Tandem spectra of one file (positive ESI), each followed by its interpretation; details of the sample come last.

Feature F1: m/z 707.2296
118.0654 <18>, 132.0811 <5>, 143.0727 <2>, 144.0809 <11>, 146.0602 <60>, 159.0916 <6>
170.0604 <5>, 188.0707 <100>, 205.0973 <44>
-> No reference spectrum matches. Candidate ion formulas, none certain: C32H39N2O16+ 0.25. Small ions: 146.0602 C9H8NO+, 144.0809 C10H10N+, 132.0811 C9H10N+, 118.0654 C8H8N+. CE 27.5.

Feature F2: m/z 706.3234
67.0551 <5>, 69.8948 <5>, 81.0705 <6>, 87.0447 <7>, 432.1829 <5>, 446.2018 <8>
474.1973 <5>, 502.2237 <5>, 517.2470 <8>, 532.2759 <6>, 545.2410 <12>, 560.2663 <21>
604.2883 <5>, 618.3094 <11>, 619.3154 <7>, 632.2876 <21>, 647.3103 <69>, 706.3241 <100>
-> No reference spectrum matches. No formula scored well. Precursor loses C6H10O4 to 560.2663. Small ions: 87.0447 C4H7O2+, 81.0705 C6H9+. CE 27.5.

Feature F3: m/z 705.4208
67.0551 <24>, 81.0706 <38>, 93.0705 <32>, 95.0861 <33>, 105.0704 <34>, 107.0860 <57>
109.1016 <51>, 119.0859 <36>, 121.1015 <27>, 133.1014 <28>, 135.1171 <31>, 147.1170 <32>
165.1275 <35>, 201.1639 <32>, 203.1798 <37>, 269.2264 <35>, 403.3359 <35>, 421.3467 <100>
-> Ion C39H61O11+, likely [M+H]+ of C39H60O11; structure open. Estimated probability 0.78. CE 27.5.
Assigned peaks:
  67.0551 C5H7+
  81.0706 C6H9+
  93.0705 C7H9+
  95.0861 C7H11+
  105.0704 C8H9+
  107.0860 C8H11+
  109.1016 C8H13+
  119.0859 C9H11+
  121.1015 C9H13+
  133.1014 C10H13+
  135.1171 C10H15+
  147.1170 C11H15+
  165.1275 C11H17O+
  201.1639 C15H21+
  203.1798 C15H23+
  269.2264 C20H29+
  403.3359 C30H43+
  421.3467 C30H45O+

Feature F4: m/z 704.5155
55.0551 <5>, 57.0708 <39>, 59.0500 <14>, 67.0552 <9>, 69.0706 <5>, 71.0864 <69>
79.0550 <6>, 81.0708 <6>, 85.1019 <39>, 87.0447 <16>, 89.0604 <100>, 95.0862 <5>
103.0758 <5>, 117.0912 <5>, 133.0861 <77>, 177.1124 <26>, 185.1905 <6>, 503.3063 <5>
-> [M+NH4]+ of C34H70O13; a weak lead is CCCCCCCCCCOCCOCCOCCOCCOCCOCCOCCOCCOCCOCCOCCOCCO or something close to it. Estimated probability 0.55. CE 27.5.
Candidates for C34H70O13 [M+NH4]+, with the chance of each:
  CCCCCCCCCCOCCOCCOCCOCCOCCOCCOCCOCCOCCOCCOCCOCCO, p=0.55
  not listed, p=0.45
Assigned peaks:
  55.0551 C4H7+
  57.0708 C4H9+
  59.0500 C3H7O+
  67.0552 C5H7+
  69.0706 C5H9+
  71.0864 C5H11+
  79.0550 C6H7+
  81.0708 C6H9+
  85.1019 C6H13+
  87.0447 C4H7O2+
  89.0604 C4H9O2+
  95.0862 C7H11+
  103.0758 C5H11O2+
  117.0912 C6H13O2+
  133.0861 C6H13O3+
  177.1124 C8H17O4+
  185.1905 C12H25O+
  503.3063 C22H47O12+

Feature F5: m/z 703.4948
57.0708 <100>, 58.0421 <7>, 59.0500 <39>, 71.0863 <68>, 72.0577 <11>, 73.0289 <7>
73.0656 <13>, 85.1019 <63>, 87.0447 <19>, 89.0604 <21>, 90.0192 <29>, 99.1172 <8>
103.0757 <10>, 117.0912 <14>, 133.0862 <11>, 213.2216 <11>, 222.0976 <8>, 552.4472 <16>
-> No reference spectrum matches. No formula scored well. Small ions: 133.0862 C6H13O3+, 117.0912 C6H13O2+, 103.0757 C5H11O2+, 99.1172 C7H15+, 89.0604 C4H9O2+, 87.0447 C4H7O2+, 85.1019 C6H13+, 73.0289 C3H5O2+. CE 27.5.

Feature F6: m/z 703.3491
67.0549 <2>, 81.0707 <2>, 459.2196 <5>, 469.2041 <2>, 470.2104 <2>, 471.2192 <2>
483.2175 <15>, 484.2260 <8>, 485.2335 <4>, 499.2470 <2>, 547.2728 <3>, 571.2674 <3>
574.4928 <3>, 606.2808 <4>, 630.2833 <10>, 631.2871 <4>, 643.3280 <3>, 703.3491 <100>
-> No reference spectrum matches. Candidate ion formulas, none certain: C33H57N2O10P2+ 0.11. CE 27.5.

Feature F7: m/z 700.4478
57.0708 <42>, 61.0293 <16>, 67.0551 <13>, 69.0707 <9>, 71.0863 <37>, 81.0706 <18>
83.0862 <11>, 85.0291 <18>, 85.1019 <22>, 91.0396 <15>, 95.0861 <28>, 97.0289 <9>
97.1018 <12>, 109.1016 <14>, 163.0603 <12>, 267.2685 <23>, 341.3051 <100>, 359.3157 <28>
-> Tentative composition C33H66NO14+. CE 27.5.
Assigned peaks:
  57.0708 C4H9+
  61.0293 C2H5O2+
  67.0551 C5H7+
  69.0707 C5H9+
  71.0863 C5H11+
  81.0706 C6H9+
  83.0862 C6H11+
  85.0291 C4H5O2+
  85.1019 C6H13+
  91.0396 C3H7O3+
  95.0861 C7H11+
  97.0289 C5H5O2+
  97.1018 C7H13+
  109.1016 C8H13+
  163.0603 C6H11O5+
  267.2685 C18H35O+
  341.3051 C21H41O3+
  359.3157 C21H43O4+

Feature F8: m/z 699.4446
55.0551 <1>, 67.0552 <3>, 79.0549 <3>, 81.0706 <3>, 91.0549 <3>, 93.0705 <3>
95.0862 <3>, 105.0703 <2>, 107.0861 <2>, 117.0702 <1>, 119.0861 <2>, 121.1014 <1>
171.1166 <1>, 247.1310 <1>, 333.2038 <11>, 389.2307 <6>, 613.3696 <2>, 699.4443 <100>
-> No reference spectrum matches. No formula scored well. Small ions: 121.1014 C9H13+, 119.0861 C9H11+, 117.0702 C9H9+, 107.0861 C8H11+, 105.0703 C8H9+, 95.0862 C7H11+, 93.0705 C7H9+, 91.0549 C7H7+, 79.0549 C6H7+. CE 27.5.

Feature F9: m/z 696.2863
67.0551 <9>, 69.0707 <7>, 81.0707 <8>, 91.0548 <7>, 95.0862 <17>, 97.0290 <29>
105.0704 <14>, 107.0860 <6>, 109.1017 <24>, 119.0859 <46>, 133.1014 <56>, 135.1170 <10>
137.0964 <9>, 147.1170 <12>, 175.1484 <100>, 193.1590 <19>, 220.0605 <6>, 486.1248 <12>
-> Tentative composition C33H46NO15+. Estimated probability 0.57. CE 27.5.
Assigned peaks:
  67.0551 C5H7+
  69.0707 C5H9+
  81.0707 C6H9+
  91.0548 C7H7+
  95.0862 C7H11+
  97.0290 C5H5O2+
  105.0704 C8H9+
  107.0860 C8H11+
  109.1017 C8H13+
  119.0859 C9H11+
  133.1014 C10H13+
  135.1170 C10H15+
  137.0964 C9H13O+
  147.1170 C11H15+
  175.1484 C13H19+
  193.1590 C13H21O+
  220.0605 C11H10NO4+
  486.1248 C20H24NO13+

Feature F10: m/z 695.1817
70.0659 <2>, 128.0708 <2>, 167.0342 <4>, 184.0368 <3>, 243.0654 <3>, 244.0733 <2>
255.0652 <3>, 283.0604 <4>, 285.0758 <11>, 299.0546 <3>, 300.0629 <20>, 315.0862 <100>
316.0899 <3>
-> Tentative composition C31H35O18+. CE 27.5.

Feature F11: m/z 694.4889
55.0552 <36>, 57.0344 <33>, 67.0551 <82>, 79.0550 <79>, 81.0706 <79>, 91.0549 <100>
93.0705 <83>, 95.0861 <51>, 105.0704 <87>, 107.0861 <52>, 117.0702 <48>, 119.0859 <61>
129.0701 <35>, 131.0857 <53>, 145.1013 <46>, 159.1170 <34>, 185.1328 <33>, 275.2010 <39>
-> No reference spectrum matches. Candidate ion formulas, none certain: C39H68NO9+ 0.63. The first would be C39H67NO9 as [M+H]+. If C39H68NO9+: peaks explained: 275.2010 C18H27O2+, 185.1328 C14H17+, 159.1170 C12H15+, 145.1013 C11H13+, 131.0857 C10H11+, 129.0701 C10H9+, 119.0859 C9H11+, 117.0702 C9H9+, 107.0861 C8H11+, 105.0704 C8H9+, 95.0861 C7H11+, 93.0705 C7H9+, 91.0549 C7H7+, 81.0706 C6H9+, 79.0550 C6H7+, 67.0551 C5H7+, 57.0344 C3H5O+, 55.0552 C4H7+. CE 27.5.

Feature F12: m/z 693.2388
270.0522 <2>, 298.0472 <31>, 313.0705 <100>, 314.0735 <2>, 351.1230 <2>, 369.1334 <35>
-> The ion is C33H41O16+. CE 27.5.

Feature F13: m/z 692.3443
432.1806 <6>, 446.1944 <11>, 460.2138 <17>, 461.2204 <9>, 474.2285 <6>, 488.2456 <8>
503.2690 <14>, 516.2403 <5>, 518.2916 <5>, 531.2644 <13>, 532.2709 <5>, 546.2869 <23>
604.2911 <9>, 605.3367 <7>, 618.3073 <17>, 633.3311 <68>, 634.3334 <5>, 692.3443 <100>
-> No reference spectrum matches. Candidate ion formulas, none certain: C39H50NO10+ 0.17. Precursor loses C6H10O4 to 546.2869. CE 27.5.

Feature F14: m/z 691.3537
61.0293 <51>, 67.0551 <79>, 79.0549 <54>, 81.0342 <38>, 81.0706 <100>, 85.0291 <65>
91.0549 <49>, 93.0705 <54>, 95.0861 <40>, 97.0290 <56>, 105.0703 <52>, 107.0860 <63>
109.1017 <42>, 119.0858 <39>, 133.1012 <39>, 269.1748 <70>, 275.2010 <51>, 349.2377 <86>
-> Tentative composition C33H55O15+. Estimated probability 0.85. CE 27.5.
Assigned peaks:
  61.0293 C2H5O2+
  67.0551 C5H7+
  79.0549 C6H7+
  81.0342 C5H5O+
  81.0706 C6H9+
  85.0291 C4H5O2+
  91.0549 C7H7+
  93.0705 C7H9+
  95.0861 C7H11+
  97.0290 C5H5O2+
  105.0703 C8H9+
  107.0860 C8H11+
  109.1017 C8H13+
  119.0858 C9H11+
  133.1012 C10H13+
  269.1748 C15H25O4+
  275.2010 C18H27O2+
  349.2377 C21H33O4+

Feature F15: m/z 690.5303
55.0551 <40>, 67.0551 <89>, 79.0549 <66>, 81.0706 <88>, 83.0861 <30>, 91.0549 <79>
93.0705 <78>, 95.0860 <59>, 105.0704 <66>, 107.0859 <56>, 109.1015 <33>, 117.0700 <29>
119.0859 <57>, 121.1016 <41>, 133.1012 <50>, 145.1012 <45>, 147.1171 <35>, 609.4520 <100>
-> Tentative composition C41H72NO7+. Estimated probability 0.53. CE 27.5.
Assigned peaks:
  55.0551 C4H7+
  67.0551 C5H7+
  79.0549 C6H7+
  81.0706 C6H9+
  83.0861 C6H11+
  91.0549 C7H7+
  93.0705 C7H9+
  95.0860 C7H11+
  105.0704 C8H9+
  107.0859 C8H11+
  109.1015 C8H13+
  117.0700 C9H9+
  119.0859 C9H11+
  121.1016 C9H13+
  133.1012 C10H13+
  145.1012 C11H13+
  147.1171 C11H15+
  609.4520 C39H61O5+

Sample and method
Source given for the study: Pterocarpus macrocarpus
Instrument: Q Exactive
Dataset: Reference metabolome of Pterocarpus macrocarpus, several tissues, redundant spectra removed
